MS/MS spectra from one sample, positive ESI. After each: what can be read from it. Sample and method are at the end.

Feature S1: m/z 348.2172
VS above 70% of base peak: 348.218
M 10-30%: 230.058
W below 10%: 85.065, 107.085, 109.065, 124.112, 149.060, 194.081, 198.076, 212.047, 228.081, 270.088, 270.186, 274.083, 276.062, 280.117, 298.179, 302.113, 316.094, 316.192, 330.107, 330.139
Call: Low-mass fragments fit 124.112 C8H14N+. Retention time: 237 s.

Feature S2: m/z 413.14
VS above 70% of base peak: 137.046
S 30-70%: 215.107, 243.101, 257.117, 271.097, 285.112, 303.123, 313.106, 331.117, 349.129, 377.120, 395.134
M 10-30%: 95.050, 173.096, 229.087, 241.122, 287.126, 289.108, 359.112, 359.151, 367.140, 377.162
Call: Probably not a sample metabolite as such: calcium adduct ion, CaC14H31NO8S+. A better scan would help confirm this. Retention time: 238 s.

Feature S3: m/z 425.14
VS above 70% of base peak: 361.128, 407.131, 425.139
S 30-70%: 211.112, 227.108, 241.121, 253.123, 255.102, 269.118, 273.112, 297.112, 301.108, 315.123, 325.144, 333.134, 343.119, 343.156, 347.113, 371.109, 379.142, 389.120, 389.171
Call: Probably not a sample metabolite as such: calcium adduct ion, CaC15H31NO8S+. A better scan would help confirm this. Retention time: 239 s.

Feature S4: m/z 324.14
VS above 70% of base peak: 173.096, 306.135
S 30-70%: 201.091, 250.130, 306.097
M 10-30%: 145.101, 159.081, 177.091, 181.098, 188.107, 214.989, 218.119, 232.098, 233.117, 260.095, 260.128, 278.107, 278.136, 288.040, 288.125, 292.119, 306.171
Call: Probably not a sample metabolite as such: calcium adduct ion, CaC16H27NOCl+. Retention time: 240 s.

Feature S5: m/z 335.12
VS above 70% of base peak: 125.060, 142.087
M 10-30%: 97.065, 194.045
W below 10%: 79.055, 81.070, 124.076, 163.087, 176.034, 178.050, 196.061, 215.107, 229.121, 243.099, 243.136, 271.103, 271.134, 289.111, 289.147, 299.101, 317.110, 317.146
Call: Low-mass fragments fit 142.087 C7H12NO2+, 125.060 C7H9O2+, 97.065 C6H9O+, 81.070 C6H9+, 79.055 C6H7+. Retention time: 241 s.

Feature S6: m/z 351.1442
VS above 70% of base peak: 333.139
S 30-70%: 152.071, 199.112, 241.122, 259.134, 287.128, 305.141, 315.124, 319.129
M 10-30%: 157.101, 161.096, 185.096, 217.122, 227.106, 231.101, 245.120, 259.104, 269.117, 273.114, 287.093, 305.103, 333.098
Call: Low-mass fragments fit 152.071 C8H10NO2+. Retention time: 245 s.

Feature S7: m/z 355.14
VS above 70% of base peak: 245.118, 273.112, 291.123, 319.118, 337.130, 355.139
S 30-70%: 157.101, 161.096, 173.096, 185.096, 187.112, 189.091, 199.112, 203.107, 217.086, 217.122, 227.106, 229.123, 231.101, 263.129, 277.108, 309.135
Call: No annotation. Retention time: 245 s.

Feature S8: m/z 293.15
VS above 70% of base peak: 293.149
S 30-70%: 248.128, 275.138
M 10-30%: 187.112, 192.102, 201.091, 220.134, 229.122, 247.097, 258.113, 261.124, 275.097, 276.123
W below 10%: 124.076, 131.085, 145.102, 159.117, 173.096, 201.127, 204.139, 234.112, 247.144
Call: Low-mass fragments fit 159.117 C12H15+, 131.085 C10H11+, 124.076 C7H10NO+. Retention time: 246 s.

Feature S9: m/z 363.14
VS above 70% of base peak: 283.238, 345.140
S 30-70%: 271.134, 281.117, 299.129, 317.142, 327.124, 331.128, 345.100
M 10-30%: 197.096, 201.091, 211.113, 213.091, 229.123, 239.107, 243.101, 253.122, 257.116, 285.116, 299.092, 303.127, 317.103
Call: Unassigned. Retention time: 246 s.

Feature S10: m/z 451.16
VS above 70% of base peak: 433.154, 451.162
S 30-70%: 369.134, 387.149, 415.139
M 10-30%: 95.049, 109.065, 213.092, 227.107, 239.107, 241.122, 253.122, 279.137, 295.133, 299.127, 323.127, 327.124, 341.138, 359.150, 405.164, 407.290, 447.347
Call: Low-mass fragments fit 109.065 C7H9O+, 95.049 C6H7O+. Retention time: 246 s.

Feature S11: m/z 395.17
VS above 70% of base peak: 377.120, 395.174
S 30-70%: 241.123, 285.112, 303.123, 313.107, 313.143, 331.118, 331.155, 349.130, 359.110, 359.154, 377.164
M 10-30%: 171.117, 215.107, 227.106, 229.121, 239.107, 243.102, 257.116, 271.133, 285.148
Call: Low-mass fragments fit 171.117 C13H15+. Retention time: 248 s.

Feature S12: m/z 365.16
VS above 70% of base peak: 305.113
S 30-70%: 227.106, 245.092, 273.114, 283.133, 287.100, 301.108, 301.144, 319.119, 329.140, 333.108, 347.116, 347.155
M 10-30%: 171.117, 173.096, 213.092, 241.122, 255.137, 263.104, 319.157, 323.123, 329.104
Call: Low-mass fragments fit 171.117 C13H15+. Retention time: 249 s.

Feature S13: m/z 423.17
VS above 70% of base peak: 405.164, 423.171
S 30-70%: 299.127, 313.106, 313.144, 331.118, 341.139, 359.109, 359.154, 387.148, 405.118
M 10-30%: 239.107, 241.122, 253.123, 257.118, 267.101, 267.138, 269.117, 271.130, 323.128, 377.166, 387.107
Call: Reads as metal adduct ion. Retention time: 250 s.

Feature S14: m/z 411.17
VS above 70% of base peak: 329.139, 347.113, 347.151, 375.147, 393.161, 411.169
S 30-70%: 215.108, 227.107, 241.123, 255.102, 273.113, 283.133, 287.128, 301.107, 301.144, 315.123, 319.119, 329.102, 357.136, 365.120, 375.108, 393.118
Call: Reads as metal adduct ion. A better scan would help confirm this. Retention time: 251 s.

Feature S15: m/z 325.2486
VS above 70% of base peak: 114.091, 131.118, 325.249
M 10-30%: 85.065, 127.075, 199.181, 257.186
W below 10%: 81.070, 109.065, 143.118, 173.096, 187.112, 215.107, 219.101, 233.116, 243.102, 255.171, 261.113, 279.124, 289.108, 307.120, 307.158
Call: Low-mass fragments fit 131.118 C6H15N2O+, 127.075 C7H11O2+, 114.091 C6H12NO+, 109.065 C7H9O+, 85.065 C5H9O+, 81.070 C6H9+. Retention time: 251 s.

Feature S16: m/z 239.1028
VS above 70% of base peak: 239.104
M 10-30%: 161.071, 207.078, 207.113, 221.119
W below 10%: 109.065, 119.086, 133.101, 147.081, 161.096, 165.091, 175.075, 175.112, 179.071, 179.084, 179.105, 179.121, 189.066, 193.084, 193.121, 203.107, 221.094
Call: Low-mass fragments fit 165.091 C10H13O2+, 119.086 C9H11+, 109.065 C7H9O+. Retention time: 251 s.

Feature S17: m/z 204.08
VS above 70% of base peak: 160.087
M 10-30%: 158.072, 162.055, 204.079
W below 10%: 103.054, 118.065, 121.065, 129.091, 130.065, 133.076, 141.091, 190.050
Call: Low-mass fragments fit 103.054 C8H7+. Retention time: 253 s.

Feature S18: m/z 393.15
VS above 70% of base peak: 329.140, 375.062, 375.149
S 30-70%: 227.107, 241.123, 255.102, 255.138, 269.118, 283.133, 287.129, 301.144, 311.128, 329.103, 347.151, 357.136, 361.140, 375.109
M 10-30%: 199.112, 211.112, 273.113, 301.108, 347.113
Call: Unassigned. Retention time: 254 s.

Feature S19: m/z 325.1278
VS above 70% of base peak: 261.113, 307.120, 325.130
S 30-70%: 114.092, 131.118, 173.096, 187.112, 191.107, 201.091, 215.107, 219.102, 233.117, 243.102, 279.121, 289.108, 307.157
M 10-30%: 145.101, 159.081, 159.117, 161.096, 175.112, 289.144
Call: Low-mass fragments fit 159.117 C12H15+, 131.118 C6H15N2O+, 114.092 C6H12NO+. Retention time: 255 s.

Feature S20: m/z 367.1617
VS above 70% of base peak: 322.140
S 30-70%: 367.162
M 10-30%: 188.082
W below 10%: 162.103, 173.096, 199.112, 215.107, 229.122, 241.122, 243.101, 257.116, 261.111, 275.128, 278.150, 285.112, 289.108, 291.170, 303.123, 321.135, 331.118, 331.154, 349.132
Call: Low-mass fragments fit 162.103 C9H12N3+. Retention time: 256 s.

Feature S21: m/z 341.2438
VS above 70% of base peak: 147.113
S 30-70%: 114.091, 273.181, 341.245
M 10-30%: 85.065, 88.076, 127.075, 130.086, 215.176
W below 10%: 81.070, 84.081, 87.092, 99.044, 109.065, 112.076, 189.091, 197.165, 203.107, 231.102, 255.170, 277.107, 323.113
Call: Low-mass fragments fit 147.113 C6H15N2O2+, 130.086 C6H12NO2+, 127.075 C7H11O2+, 114.091 C6H12NO+, 112.076 C6H10NO+, 109.065 C7H9O+, 88.076 C4H10NO+, 85.065 C5H9O+, 84.081 C5H10N+, 81.070 C6H9+. Retention time: 256 s.

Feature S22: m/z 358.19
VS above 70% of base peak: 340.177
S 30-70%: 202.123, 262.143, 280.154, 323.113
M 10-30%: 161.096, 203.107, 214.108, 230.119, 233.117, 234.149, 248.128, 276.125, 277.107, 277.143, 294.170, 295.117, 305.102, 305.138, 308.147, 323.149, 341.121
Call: Probably not a sample metabolite as such: calcium adduct ion, CaC16H32NO5+. Retention time: 257 s.

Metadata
Source given for the study: environmental samples
Mass spectrometer: Q Exactive
Preparation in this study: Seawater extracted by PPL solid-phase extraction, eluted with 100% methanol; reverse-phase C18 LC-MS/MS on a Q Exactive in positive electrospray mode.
Run details: extract: PPL solid-phase extraction, methanol elution; method: C18 reverse phase, positive ESI, Q Exactive; material: seawater dissolved organic matter; latitude and longitude as deposited: 34.85 N, 121.53 W
Dataset: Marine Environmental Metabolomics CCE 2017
